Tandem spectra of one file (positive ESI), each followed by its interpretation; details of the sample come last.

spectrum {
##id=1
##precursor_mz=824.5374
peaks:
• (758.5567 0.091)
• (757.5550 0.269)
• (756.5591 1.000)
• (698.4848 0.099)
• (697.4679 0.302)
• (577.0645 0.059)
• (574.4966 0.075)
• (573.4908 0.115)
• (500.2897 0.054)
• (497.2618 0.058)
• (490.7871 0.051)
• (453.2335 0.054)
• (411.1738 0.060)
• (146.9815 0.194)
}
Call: Best ion formula, uncertain: C43H80NNaO10P+. Another ion of the same compound would help confirm this. RT 13.1 min.

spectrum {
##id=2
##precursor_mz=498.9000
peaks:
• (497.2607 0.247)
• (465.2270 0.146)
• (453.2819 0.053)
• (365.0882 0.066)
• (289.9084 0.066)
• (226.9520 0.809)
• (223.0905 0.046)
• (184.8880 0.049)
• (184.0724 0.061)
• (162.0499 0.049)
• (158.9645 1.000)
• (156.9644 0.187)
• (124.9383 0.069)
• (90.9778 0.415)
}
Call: Reads as salt cluster ion (C7H3O10F6Na6+). RT 13.2 min.

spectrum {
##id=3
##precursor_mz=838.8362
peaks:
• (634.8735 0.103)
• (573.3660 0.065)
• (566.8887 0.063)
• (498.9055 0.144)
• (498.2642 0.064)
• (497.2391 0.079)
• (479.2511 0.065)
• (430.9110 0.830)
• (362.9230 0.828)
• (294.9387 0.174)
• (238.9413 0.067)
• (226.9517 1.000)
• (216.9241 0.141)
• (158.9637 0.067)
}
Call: Reads as salt cluster ion (C12H12O24Na13+). RT 13.3 min.

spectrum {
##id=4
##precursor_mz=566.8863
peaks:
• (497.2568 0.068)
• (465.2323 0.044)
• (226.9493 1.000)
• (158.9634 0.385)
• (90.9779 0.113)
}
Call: Reads as inorganic or metal-containing ion. RT 13.3 min.

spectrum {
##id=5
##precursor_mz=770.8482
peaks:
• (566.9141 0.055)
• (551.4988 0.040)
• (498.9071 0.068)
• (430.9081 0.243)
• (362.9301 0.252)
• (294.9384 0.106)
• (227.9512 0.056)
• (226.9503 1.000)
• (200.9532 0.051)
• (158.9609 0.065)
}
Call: Reads as salt cluster ion (C11H7O18F6Na10+). A better scan would help confirm this. RT 13.3 min.

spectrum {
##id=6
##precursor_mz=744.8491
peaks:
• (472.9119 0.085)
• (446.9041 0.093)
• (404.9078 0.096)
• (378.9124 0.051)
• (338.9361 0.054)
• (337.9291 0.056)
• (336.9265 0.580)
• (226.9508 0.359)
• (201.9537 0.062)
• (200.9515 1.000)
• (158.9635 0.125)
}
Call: Reads as salt cluster ion (C8H13O22PNa11+). RT 13.3 min.

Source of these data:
Organism or sample type: Mus musculus
Mass spectrometer: maXis 4G
Sample: extract: methanol-water (7:3); material: duodenum; treatment: vehicle
Title: Bile acids gavage experiment
Tags: bile acids, mice
Repository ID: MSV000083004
